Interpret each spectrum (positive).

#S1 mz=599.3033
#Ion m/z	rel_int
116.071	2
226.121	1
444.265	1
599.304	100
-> Ion formula C25H52KO13+; adduct and structure open. This ion alone may not settle the call. RT 2.9 min.

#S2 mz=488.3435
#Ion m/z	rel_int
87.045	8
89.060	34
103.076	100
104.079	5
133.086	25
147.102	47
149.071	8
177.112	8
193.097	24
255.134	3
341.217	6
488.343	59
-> Tentative composition C22H50NO10+. Likely class: Organooxygen compounds. This scan alone may not settle the call. RT 2.9 min.
Peaks: 87.045: C4H7O2+; 89.060: C4H9O2+; 103.076: C5H11O2+; 147.102: C7H15O3+; 177.112: C8H17O4+; 341.217: C15H33O8+; 488.343: C22H50NO10+ (precursor)

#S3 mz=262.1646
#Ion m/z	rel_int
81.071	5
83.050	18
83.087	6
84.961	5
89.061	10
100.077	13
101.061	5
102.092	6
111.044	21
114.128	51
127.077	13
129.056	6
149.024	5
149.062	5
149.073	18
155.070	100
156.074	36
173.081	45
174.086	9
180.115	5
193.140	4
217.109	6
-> Likely formula C12H23NO5 ([M+H]+, ion C12H24NO5+). This scan alone may not settle the call. RT 2.9 min.
Peaks: 81.071: C6H9+; 83.050: C5H7O+; 83.087: C6H11+; 89.061: C4H9O2+; 100.077: C5H10NO+; 101.061: C5H9O2+; 102.092: C5H12NO+; 111.044: C6H7O2+; 114.128: C7H16N+; 127.077: C7H11O2+; 129.056: C6H9O3+; 149.062: C9H9O2+; 173.081: C8H13O4+; 217.109: C10H17O5+

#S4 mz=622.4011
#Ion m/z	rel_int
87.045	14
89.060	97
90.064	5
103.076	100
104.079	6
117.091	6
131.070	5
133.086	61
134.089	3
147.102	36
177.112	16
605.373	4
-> [M+NH4]+ of C27H56O14; best candidate, uncertain: COCCOCCOCCOCCOCCOCCOCCOCCOCCOCCOCCOCCOCCO. Likely class: Organooxygen compounds. RT 2.9 min.
Peaks: 87.045: C4H7O2+; 89.060: C4H9O2+; 103.076: C5H11O2+; 117.091: C6H13O2+; 131.070: C6H11O3+; 147.102: C7H15O3+; 177.112: C8H17O4+; 605.373: C27H57O14+
Structure candidates for C27H56O14 [M+NH4]+, most likely first: COCCOCCOCCOCCOCCOCCOCCOCCOCCOCCOCCOCCOCCO, p=0.65; none of these, p=0.35

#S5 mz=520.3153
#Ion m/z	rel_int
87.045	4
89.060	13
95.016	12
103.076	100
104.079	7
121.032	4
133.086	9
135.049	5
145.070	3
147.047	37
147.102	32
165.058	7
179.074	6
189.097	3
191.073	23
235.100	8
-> Tentative composition C22H50NO10S+. RT 2.9 min.
Peaks: 89.060: C4H9O2+; 95.016: C2H7O2S+; 103.076: C5H11O2+; 121.032: C4H9O2S+; 135.049: C5H11O2S+; 147.047: C6H11O2S+; 147.102: C7H15O3+; 165.058: C6H13O3S+; 179.074: C7H15O3S+; 191.073: C8H15O3S+

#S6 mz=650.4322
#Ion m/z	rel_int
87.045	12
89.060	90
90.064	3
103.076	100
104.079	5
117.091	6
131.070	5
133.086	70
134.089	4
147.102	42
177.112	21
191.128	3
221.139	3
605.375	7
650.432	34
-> Likely formula C29H60O14 ([M+NH4]+, ion C29H64NO14+). Likely class: Organooxygen compounds. RT 2.9 min.
Peaks: 87.045: C4H7O2+; 89.060: C4H9O2+; 103.076: C5H11O2+; 117.091: C6H13O2+; 131.070: C6H11O3+; 147.102: C7H15O3+; 177.112: C8H17O4+; 605.375: C27H57O14+; 650.432: C29H64NO14+ (precursor)
Structure candidates for C29H60O14 [M+NH4]+, most likely first: CCOCCOCCOCCOCCOCCOCCOCCOCCOCCOCCOCCOCCOCCOC, p=0.30; none of these, p=0.70

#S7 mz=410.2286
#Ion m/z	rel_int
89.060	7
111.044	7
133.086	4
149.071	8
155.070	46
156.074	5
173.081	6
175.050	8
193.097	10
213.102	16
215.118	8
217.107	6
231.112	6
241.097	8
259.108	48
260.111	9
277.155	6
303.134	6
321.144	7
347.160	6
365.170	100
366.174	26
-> Tentative composition C20H32N3O6+. RT 3.0 min.
Peaks: 89.060: C4H9O2+; 111.044: C6H7O2+; 149.071: C8H9N2O+; 173.081: C8H13O4+; 175.050: C9H7N2O2+; 193.097: C10H13N2O2+; 213.102: C13H13N2O+; 215.118: C13H15N2O+; 217.107: C10H17O5+; 231.112: C13H15N2O2+; 277.155: C15H21N2O3+; 321.144: C16H21N2O5+; 347.160: C18H23N2O5+; 365.170: C18H25N2O6+

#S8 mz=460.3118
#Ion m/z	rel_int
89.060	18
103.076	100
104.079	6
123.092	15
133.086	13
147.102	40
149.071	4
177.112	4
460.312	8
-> [M+NH4]+ of C20H42O10; best candidate, uncertain: COCCOCCOCCOCCOCCOCCOCCOCCOCCOC. Likely class: Organooxygen compounds. RT 3.0 min.
Peaks: 89.060: C4H9O2+; 103.076: C5H11O2+; 147.102: C7H15O3+; 460.312: C20H46NO10+ (precursor)
Structure candidates for C20H42O10 [M+NH4]+, most likely first: COCCOCCOCCOCCOCCOCCOCCOCCOCCOC, p=0.66; none of these, p=0.34

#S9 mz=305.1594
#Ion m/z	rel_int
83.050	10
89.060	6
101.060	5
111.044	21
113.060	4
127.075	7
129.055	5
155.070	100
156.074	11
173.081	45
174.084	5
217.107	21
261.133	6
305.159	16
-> Likely formula C14H24O7 ([M+H]+, ion C14H25O7+). RT 3.0 min.
Peaks: 83.050: C5H7O+; 89.060: C4H9O2+; 101.060: C5H9O2+; 111.044: C6H7O2+; 127.075: C7H11O2+; 129.055: C6H9O3+; 173.081: C8H13O4+; 217.107: C10H17O5+; 261.133: C12H21O6+; 305.159: C14H25O7+ (precursor)
Structure candidates, most likely first: 1,4,7,10,13-pentaoxacyclononadecane-14,19-dione, O=C1CCCCC(=O)OCCOCCOCCOCCO1 as [M+H]+, p=0.37; bis[2-(2-hydroxyethoxy)ethyl] hexanedioate, O=C(CCCCC(=O)OCCOCCO)OCCOCCO as [M+H-H2O]+, p=0.08; none of these, p=0.55

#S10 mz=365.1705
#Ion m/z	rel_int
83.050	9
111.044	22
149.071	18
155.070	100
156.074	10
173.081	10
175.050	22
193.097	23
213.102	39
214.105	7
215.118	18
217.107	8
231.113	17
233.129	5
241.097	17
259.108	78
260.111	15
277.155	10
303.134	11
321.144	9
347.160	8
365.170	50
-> Likely formula C18H24N2O6 ([M+H]+, ion C18H25N2O6+). RT 3.0 min.
Peaks: 83.050: C5H7O+; 111.044: C6H7O2+; 149.071: C8H9N2O+; 173.081: C8H13O4+; 175.050: C9H7N2O2+; 193.097: C10H13N2O2+; 213.102: C13H13N2O+; 215.118: C13H15N2O+; 217.107: C10H17O5+; 231.113: C13H15N2O2+; 233.129: C13H17N2O2+; 259.108: C14H15N2O3+; 277.155: C15H21N2O3+; 303.134: C16H19N2O4+; 321.144: C16H21N2O5+; 347.160: C18H23N2O5+; 365.170: C18H25N2O6+ (precursor)

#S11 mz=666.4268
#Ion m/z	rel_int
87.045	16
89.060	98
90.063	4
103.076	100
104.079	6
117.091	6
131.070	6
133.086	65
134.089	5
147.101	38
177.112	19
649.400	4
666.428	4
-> [M+NH4]+ of C29H60O15, probably COCCOCCOCCOCCOCCOCCOCCOCCOCCOCCOCCOCCOCCOCCO. Likely class: Organooxygen compounds. RT 3.0 min.
Peaks: 87.045: C4H7O2+; 89.060: C4H9O2+; 103.076: C5H11O2+; 117.091: C6H13O2+; 131.070: C6H11O3+; 147.101: C7H15O3+; 177.112: C8H17O4+; 666.428: C29H64NO15+ (precursor)
Structure candidates for C29H60O15 [M+NH4]+, most likely first: COCCOCCOCCOCCOCCOCCOCCOCCOCCOCCOCCOCCOCCOCCO, p=0.72; none of these, p=0.28

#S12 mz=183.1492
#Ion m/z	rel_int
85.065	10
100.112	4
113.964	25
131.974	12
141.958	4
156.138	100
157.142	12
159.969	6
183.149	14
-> Likely formula C10H18N2O ([M+H]+, ion C10H19N2O+). This scan alone may not settle the call. RT 3.0 min.
Peaks: 85.065: C5H9O+; 156.138: C9H18NO+; 183.149: C10H19N2O+ (precursor)

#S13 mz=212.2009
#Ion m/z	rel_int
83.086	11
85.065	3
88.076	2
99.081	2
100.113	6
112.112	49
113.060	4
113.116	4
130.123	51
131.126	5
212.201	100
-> Likely formula C13H25NO ([M+H]+, ion C13H26NO+). RT 3.0 min.
Peaks: 83.086: C6H11+; 85.065: C5H9O+; 88.076: C4H10NO+; 100.113: C6H14N+; 112.112: C7H14N+; 130.123: C7H16NO+; 212.201: C13H26NO+ (precursor)

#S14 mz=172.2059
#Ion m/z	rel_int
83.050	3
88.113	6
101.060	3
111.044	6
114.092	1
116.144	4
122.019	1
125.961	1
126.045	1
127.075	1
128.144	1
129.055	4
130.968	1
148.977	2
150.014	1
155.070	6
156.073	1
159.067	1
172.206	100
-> Tentative composition C11H26N+. This spectrum alone may not be enough to confirm it. RT 3.0 min.

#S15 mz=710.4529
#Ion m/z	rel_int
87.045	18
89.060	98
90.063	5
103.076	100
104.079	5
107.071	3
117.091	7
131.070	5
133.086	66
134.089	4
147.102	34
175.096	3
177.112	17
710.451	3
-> [M+NH4]+ of C31H64O16; best candidate, uncertain: COCCOCCOCCOCCOCCOCCOCCOCCOCCOCCOCCOCCOCCOCCOCCO. Likely class: Organooxygen compounds. RT 3.1 min.
Peaks: 87.045: C4H7O2+; 89.060: C4H9O2+; 103.076: C5H11O2+; 117.091: C6H13O2+; 131.070: C6H11O3+; 147.102: C7H15O3+; 177.112: C8H17O4+; 710.451: C31H68NO16+ (precursor)
Structure candidates for C31H64O16 [M+NH4]+, most likely first: COCCOCCOCCOCCOCCOCCOCCOCCOCCOCCOCCOCCOCCOCCOCCO, p=0.62; none of these, p=0.38

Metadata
Organism: Homo sapiens
MS platform: Q Exactive
Study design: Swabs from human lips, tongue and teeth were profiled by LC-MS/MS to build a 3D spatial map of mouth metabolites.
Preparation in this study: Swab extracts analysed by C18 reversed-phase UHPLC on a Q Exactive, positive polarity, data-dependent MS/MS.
Method: C18 RP-UHPLC, Q Exactive, positive mode
Material: mouth swab
Study: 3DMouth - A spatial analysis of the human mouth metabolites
Keywords: Human, Swab, Mouth, Teeth
Accession: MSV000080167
